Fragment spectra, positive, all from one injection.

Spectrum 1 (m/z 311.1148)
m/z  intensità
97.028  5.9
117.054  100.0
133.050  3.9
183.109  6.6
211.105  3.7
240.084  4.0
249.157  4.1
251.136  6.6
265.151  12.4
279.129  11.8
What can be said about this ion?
Fragments with one fitting formula: 117.054 C5H9O3+, 97.028 C5H5O2+. No formula scored well. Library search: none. It comes off at 0.6 min.

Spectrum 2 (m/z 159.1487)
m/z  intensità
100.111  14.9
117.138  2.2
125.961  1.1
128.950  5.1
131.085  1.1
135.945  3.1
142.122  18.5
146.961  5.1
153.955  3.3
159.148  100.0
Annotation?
[M+H]+ of C8H18N2O; best candidate, uncertain: N-(6-aminohexyl)acetamide, CC(=O)NCCCCCCN. It comes off at 0.9 min.
Possible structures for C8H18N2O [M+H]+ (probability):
N-(6-aminohexyl)acetamide, CC(=O)NCCCCCCN 0.60
not listed 0.40
Peaks:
159.148 precursor
142.122 C8H16NO+ loss of NH3
117.138 C6H17N2+ loss of C2H2O
100.111 C6H14N+ loss of C2H5NO

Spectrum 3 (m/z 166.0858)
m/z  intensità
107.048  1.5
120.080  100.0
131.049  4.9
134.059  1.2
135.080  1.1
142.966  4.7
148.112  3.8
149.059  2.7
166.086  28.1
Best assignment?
[M+H]+ of C9H11NO2, probably Phenylalanine, NC(Cc1ccccc1)C(=O)O. It comes off at 1.5 min.
Possible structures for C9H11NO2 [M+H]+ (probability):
Phenylalanine, NC(Cc1ccccc1)C(=O)O 0.82
not listed 0.18
Peaks:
166.086 precursor
131.049 C9H7O+ loss of H2O + NH3
120.080 C8H10N+ phenylalanine immonium

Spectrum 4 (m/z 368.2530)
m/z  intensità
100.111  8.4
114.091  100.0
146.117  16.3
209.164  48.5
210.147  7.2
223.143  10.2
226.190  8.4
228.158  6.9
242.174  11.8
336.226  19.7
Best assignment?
Likely formula C19H33N3O4 ([M+H]+, ion C19H34N3O4+). It comes off at 5.1 min.
Peaks:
336.226 C18H30N3O3+ loss of CH4O
242.174 C13H24NO3+
228.158 C12H22NO3+
226.190 C12H24N3O+
223.143 C12H19N2O2+
210.147 C12H20NO2+
209.164 C12H21N2O+
146.117 C7H16NO2+
114.091 C6H12NO+
100.111 C6H14N+

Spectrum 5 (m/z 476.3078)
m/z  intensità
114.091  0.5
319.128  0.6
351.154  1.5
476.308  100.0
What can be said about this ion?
Composition C24H43N3NaO5+; not identified further. This ion alone may not settle the call. It comes off at 5.3 min.

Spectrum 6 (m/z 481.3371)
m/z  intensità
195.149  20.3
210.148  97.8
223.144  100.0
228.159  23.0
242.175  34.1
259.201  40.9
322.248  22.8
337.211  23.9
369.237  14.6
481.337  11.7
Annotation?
Best ion formula, uncertain: C25H45N4O5+. It comes off at 5.4 min.
Peaks:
481.337 precursor
369.237 C19H33N2O5+
337.211 C18H29N2O4+
322.248 C18H32N3O2+
259.201 C13H27N2O3+
242.175 C13H24NO3+
228.159 C12H22NO3+
223.144 C12H19N2O2+
210.148 C12H20NO2+
195.149 C11H19N2O+

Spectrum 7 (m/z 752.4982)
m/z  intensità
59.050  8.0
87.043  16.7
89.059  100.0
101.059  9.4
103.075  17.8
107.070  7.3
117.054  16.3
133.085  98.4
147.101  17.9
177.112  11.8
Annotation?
Likely formula C34H70O16 ([M+NH4]+, ion C34H74NO16+). It comes off at 5.7 min.
Peaks:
177.112 C8H17O4+
147.101 C7H15O3+
133.085 C6H13O3+
117.054 C5H9O3+
107.070 C4H11O3+
103.075 C5H11O2+
101.059 C5H9O2+
89.059 C4H9O2+
87.043 C4H7O2+
59.050 C3H7O+

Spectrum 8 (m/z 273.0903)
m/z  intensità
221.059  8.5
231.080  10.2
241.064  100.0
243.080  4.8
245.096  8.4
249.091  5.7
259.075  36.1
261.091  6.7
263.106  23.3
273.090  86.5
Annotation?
Best ion formula, uncertain: C19H13O2+. It comes off at 6.1 min.
Peaks:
273.090 precursor
259.075 C18H11O2+ loss of CH2
245.096 C18H13O+ loss of CO
243.080 C18H11O+ loss of CH2O
231.080 C17H11O+ loss of C2H2O
221.059 C15H9O2+ loss of C4H4

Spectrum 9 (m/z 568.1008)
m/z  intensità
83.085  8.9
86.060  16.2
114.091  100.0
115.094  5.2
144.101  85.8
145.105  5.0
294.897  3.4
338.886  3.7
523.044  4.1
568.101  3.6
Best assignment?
Fragments with one fitting formula: 144.101 C7H14NO2+, 114.091 C6H12NO+, 86.060 C4H8NO+, 83.085 C6H11+. No formula scored well. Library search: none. It comes off at 6.8 min.

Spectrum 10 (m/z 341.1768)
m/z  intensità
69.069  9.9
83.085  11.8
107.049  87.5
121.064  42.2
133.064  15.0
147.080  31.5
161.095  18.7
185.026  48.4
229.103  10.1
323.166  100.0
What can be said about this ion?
Best ion formula, uncertain: C18H29O4S+. It comes off at 7.5 min.
Peaks:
323.166 C18H27O3S+ loss of H2O
229.103 C15H17S+
185.026 C8H9O3S+
161.095 C11H13O+
147.080 C10H11O+
133.064 C9H9O+
121.064 C8H9O+
107.049 C7H7O+
83.085 C6H11+
69.069 C5H9+

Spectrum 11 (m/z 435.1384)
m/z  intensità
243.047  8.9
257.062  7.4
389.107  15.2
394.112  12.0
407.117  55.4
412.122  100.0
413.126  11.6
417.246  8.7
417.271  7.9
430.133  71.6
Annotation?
No formula scored well. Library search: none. It comes off at 7.9 min.

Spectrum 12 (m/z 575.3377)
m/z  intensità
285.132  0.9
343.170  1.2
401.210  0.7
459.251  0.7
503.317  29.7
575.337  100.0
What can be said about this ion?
No formula scored well. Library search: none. It comes off at 8.0 min.

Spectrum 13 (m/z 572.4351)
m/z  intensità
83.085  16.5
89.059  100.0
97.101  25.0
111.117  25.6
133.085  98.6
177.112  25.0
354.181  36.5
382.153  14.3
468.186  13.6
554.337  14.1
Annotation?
Likely formula C28H58O10 ([M+NH4]+, ion C28H62NO10+). It comes off at 8.1 min.
Possible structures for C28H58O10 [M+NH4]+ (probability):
CCCCCCCCCCC(O)COCCOCCOCCOCCOCCOCCOCCOCCO 0.19
OCCCCCCCCCCCCOCCOCCOCCOCCOCCOCCOCCOCCO (in silico) 0.11
not listed 0.70
Peaks:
177.112 C8H17O4+
133.085 C6H13O3+
111.117 C8H15+
97.101 C7H13+
89.059 C4H9O2+
83.085 C6H11+

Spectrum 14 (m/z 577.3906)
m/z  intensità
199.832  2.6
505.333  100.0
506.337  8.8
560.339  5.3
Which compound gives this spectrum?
Best ion formula, uncertain: C28H58NaO10+. This ion alone may not settle the call. It comes off at 8.2 min.
Peaks:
505.333 C24H50NaO9+ loss of C4H8O

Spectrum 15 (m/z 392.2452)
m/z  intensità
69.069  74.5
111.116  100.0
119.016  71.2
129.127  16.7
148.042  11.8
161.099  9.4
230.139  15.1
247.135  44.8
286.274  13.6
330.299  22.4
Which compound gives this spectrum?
Best ion formula, uncertain: C19H38NO5S+. It comes off at 8.2 min.
Peaks:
247.135 C12H23O3S+
230.139 C11H20NO4+
161.099 C8H17OS+
148.042 C5H10NO2S+
129.127 C8H17O+
119.016 C4H7O2S+
111.116 C8H15+
69.069 C5H9+

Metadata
Source given for the study: environmental samples
MS platform: LTQ Orbitrap Elite
Study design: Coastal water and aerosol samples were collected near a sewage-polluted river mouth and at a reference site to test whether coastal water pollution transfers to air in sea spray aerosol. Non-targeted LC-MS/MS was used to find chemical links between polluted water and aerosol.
This injection: material: sea spray aerosol on filter
Title: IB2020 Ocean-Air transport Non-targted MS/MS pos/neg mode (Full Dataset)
